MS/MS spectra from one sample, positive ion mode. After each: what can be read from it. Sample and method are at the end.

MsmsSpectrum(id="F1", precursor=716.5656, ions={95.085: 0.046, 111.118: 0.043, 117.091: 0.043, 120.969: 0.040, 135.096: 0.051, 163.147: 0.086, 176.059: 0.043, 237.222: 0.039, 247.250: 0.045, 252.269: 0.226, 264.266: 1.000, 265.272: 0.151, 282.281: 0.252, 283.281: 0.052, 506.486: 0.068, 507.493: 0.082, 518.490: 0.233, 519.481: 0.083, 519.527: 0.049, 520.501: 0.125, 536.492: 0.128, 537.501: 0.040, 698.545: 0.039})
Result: A weak lead: HexCer 34:1;O3, C40H77NO9, [M+H]+. Much of the strong signal is not assigned to this ion. Observed at 10.4 min.

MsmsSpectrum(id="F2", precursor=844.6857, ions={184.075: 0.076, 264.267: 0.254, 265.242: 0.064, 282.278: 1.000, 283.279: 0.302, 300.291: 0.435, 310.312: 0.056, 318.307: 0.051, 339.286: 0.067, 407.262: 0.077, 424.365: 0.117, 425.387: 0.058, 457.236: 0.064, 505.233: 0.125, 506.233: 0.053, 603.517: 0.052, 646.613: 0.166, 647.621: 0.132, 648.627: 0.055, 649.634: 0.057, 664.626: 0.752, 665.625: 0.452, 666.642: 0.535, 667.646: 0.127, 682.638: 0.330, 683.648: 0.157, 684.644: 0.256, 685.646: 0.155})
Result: Ion C48H94NO10+, likely [M+H]+ of C48H93NO10; structure open. Estimated probability 0.84. Observed at 10.1 min.
Assigned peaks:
264.267 C18H34N+
282.278 C18H36NO+
300.291 C18H38NO2+
407.262 C20H39O8+
603.517 C35H71O7+
646.613 C42H80NO3+
664.626 C42H82NO4+
665.625 C46H81O2+
666.642 C42H84NO4+
682.638 C42H84NO5+
684.644 C42H86NO5+
685.646 C46H85O3+

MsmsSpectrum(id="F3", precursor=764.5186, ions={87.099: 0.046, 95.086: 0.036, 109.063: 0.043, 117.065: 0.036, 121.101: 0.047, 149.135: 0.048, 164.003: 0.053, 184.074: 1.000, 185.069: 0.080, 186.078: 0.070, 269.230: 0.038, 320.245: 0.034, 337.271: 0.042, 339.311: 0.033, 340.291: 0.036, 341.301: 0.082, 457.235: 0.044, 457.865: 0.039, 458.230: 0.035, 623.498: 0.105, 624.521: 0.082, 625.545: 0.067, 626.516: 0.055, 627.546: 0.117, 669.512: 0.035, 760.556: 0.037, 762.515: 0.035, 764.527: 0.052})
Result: Tentative composition C43H75NO8P+. Estimated probability 0.80. Observed at 9.8 min.
Assigned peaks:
121.101 C9H13+
337.271 C21H37O3+
457.235 C23H38O7P+
764.527 precursor

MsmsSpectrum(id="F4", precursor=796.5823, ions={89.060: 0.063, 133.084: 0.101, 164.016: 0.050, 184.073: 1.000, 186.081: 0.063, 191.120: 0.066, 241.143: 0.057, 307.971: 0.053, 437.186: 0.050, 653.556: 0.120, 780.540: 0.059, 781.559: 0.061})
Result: Tentative composition C45H83NO8P+. Estimated probability 0.80. Observed at 9.0 min.
Assigned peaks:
241.143 C13H21O4+

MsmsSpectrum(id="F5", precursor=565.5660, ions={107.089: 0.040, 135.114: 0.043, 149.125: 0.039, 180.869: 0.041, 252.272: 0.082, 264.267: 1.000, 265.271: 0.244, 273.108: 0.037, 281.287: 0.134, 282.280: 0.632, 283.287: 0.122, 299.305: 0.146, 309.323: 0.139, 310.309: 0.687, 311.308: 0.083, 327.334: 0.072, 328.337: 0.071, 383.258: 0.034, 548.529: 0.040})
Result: Tentatively N-[2-(hexadecanoylamino)ethyl]octadecanamide, CCCCCCCCCCCCCCCCCC(=O)NCCNC(=O)CCCCCCCCCCCCCCC or a related isomer (C36H72N2O2, [M+H]+). A better scan would help confirm this. Estimated probability 0.57. Observed at 10.1 min.
Possible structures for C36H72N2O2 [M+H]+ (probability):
N-[2-(hexadecanoylamino)ethyl]octadecanamide, CCCCCCCCCCCCCCCCCC(=O)NCCNC(=O)CCCCCCCCCCCCCCC, p=57%
not listed, p=43%
Assigned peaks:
264.267 C18H34N+
282.280 C18H36NO+
299.305 C18H39N2O+
309.323 C20H41N2+
310.309 C20H40NO+
327.334 C20H43N2O+

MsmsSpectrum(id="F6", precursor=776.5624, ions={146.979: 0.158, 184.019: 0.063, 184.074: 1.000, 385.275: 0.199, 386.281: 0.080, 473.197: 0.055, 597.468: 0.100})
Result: Tentative composition C45H79NO7P+. Estimated probability 0.63. Observed at 8.1 min.
Assigned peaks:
385.275 C25H37O3+

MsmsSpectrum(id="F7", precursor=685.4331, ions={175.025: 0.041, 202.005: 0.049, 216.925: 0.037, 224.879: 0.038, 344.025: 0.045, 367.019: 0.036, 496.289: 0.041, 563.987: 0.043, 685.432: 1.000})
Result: Tentative composition C42H63NaO4P+. Another ion of the same compound would help confirm this. Observed at 11.7 min.

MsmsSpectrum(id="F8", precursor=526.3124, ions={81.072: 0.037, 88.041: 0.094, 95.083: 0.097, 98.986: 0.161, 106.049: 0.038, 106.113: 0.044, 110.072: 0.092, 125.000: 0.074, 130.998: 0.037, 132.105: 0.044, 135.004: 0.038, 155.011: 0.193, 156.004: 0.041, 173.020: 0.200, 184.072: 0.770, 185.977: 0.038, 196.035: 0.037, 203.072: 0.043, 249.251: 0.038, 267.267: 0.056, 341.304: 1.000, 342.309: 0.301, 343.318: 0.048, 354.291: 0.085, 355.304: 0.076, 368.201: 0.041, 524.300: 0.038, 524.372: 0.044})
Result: A weak lead: LPS 18:0, C24H48NO9P, [M+H]+. Estimated probability 0.55. Observed at 7.0 min.
Assigned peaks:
125.000 C2H6O4P+
155.011 C3H8O5P+
173.020 C3H10O6P+
267.267 C18H35O+
341.304 C21H41O3+
343.318 C21H43O3+

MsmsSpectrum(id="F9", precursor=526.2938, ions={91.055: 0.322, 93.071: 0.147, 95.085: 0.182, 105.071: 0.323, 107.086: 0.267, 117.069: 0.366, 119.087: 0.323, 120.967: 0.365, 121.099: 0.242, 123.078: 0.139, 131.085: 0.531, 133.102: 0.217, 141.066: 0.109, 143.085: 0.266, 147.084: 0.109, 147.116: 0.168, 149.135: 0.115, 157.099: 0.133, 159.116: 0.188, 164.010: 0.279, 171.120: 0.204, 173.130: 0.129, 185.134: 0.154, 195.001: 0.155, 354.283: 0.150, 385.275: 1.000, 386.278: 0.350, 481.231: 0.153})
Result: Tentative composition C27H45NO7P+. Estimated probability 0.81. Observed at 13.2 min.
Assigned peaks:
91.055 C7H7+
95.085 C7H11+
107.086 C8H11+
117.069 C9H9+
120.967 C2H2O4P+
131.085 C10H11+
133.102 C10H13+
143.085 C11H11+
147.116 C11H15+
159.116 C12H15+
164.010 C4H7NO4P+
385.275 C25H37O3+
481.231 C25H38O7P+

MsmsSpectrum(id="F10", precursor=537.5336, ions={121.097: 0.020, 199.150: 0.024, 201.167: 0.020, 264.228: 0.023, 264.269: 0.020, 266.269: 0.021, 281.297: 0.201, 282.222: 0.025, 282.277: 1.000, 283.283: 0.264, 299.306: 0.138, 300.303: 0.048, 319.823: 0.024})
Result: Tentatively N-[2-(hexadecanoylamino)ethyl]hexadecanamide, CCCCCCCCCCCCCCCC(=O)NCCNC(=O)CCCCCCCCCCCCCCC or a related isomer (C34H68N2O2, [M+H]+). Estimated probability 0.68. Observed at 10.2 min.
Possible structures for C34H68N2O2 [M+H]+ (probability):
N-[2-(hexadecanoylamino)ethyl]hexadecanamide, CCCCCCCCCCCCCCCC(=O)NCCNC(=O)CCCCCCCCCCCCCCC, p=68%
not listed, p=32%
Assigned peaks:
282.277 C18H36NO+
299.306 C18H39N2O+

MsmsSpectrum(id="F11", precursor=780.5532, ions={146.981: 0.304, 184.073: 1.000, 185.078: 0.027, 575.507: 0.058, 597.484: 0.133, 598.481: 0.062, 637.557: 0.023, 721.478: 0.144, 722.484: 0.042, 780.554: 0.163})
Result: Tentative composition C42H80NNaO8P+. Estimated probability 0.62. Observed at 13.2 min.
Assigned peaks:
146.981 C2H5NaO4P+
721.478 C39H71NaO8P+
780.554 precursor

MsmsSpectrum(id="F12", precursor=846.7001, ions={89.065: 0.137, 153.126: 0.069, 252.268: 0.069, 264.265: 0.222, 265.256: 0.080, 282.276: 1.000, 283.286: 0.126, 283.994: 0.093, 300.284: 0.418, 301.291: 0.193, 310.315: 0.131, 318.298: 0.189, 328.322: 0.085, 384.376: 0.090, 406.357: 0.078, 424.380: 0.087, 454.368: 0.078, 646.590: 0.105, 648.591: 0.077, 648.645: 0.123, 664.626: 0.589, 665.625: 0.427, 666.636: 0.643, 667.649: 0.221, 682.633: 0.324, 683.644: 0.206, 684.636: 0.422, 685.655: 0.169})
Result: Ion C48H96NO10+, likely [M+H]+ of C48H95NO10; structure open. Estimated probability 0.84. Observed at 10.0 min.
Assigned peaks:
252.268 C17H34N+
282.276 C18H36NO+
318.298 C18H40NO3+
328.322 C20H42NO2+
424.380 C26H50NO3+
454.368 C30H48NO2+
648.645 C46H82N+
664.626 C42H82NO4+
665.625 C46H81O2+
666.636 C42H84NO4+
682.633 C42H84NO5+
684.636 C46H84O3+•

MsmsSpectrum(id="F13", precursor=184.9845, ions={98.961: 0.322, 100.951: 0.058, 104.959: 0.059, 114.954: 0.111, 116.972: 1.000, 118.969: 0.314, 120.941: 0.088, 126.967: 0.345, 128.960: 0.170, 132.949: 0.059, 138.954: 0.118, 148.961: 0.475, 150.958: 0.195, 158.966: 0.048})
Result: Likely inorganic or metal-containing ion. Estimated probability 0.80. Observed at 13.4 min.

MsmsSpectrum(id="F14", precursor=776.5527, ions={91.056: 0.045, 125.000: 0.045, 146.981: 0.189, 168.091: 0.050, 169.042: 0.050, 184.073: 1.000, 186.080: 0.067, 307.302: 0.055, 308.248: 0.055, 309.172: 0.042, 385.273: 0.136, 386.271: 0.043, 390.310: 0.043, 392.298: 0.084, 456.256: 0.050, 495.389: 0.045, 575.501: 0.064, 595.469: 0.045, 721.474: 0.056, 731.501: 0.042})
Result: Tentative composition C45H79NO7P+. Likely class: Glycerophospholipids. Estimated probability 0.63. Observed at 9.2 min.
Assigned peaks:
125.000 C2H6O4P+
386.271 C24H36NO3+
390.310 C21H45NO3P+
575.501 C37H67O4+
731.501 C43H72O7P+

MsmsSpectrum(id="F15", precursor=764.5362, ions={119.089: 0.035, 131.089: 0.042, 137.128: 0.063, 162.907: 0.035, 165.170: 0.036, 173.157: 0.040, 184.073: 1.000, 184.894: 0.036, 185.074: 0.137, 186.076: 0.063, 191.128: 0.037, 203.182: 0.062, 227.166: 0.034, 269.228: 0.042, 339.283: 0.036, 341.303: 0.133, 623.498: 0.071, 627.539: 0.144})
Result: A weak lead: PS 34:0, C40H78NO10P, [M+H]+. Estimated probability 0.61. Observed at 8.3 min.
Assigned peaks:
341.303 C21H41O3+
623.498 C34H72O7P+

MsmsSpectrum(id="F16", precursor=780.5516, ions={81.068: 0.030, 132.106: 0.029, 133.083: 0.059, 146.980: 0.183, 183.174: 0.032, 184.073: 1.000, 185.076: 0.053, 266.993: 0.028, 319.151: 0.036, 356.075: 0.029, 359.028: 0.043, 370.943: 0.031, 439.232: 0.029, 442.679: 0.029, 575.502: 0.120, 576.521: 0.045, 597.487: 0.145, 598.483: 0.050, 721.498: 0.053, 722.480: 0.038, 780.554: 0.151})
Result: Tentative composition C42H80NNaO8P+. Likely class: Glycerophospholipids. Estimated probability 0.62. Observed at 10.4 min.
Assigned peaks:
146.980 C2H5NaO4P+
780.554 precursor

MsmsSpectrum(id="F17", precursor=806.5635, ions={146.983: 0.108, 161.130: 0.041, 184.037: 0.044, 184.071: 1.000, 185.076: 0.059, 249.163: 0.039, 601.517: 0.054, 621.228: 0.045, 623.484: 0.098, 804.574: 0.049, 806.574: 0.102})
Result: Ion formula C46H81NO8P+; adduct and structure open. A better scan would help confirm this. Observed at 10.1 min.

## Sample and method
Acquired on: maXis
Run type: blank
Method: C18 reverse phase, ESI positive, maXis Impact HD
Data set: Antibiotic Mice All Tissue
Keywords: Antibiotics, Bile Acids, Mice tissue
